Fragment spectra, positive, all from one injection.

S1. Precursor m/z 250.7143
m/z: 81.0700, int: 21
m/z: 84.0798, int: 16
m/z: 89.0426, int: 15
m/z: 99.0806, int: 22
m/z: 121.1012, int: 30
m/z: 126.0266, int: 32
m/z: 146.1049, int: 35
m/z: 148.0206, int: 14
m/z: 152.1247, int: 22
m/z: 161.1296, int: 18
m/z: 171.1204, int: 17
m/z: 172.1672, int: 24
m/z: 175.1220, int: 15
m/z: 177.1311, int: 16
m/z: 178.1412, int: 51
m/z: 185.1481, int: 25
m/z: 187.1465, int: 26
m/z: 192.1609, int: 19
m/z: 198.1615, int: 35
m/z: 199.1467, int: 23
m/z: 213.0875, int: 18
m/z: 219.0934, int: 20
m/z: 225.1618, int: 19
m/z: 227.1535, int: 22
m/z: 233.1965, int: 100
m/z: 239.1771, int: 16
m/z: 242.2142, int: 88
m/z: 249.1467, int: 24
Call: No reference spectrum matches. Formula: undetermined. tR 3.6 min.

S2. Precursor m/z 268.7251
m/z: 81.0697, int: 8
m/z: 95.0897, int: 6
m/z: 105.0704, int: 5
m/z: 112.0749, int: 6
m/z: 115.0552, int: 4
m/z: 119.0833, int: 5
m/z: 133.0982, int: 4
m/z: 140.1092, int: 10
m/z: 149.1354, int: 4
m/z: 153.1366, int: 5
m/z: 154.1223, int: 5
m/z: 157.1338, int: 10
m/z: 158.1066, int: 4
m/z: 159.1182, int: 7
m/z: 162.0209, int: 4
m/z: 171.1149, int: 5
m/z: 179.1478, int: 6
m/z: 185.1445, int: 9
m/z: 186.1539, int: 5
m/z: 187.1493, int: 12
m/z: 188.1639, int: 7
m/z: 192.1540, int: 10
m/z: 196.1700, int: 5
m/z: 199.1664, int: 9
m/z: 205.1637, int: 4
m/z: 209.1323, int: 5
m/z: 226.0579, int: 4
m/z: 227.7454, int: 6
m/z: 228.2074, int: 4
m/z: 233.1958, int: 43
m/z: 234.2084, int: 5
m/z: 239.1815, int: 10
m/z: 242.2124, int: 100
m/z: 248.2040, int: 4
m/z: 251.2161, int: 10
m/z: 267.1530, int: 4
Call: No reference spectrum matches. Formula: undetermined. tR 3.6 min.

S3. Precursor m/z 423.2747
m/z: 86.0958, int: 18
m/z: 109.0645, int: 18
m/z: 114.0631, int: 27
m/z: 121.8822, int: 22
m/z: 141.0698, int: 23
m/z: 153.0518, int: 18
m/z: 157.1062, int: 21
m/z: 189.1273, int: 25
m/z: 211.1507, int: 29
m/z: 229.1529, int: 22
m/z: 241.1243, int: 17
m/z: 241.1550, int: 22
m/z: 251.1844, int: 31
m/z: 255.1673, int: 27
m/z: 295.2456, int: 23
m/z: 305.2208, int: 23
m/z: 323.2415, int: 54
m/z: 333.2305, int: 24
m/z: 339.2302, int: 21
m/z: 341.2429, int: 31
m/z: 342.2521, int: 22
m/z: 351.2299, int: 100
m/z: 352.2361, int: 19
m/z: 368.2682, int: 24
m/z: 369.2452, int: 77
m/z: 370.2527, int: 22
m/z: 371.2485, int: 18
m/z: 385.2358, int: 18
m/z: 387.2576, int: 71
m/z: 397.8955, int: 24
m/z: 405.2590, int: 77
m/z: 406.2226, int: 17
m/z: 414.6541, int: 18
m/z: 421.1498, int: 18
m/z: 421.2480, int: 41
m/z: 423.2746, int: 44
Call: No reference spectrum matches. Formula: undetermined. Small ions: 141.0698 C11H9+, 109.0645 C7H9O+. tR 3.6 min.

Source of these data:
Sample origin: Mus musculus
Instrument: maXis
Treatment: poly I:C, no Streptococcus
Material: cecum
Data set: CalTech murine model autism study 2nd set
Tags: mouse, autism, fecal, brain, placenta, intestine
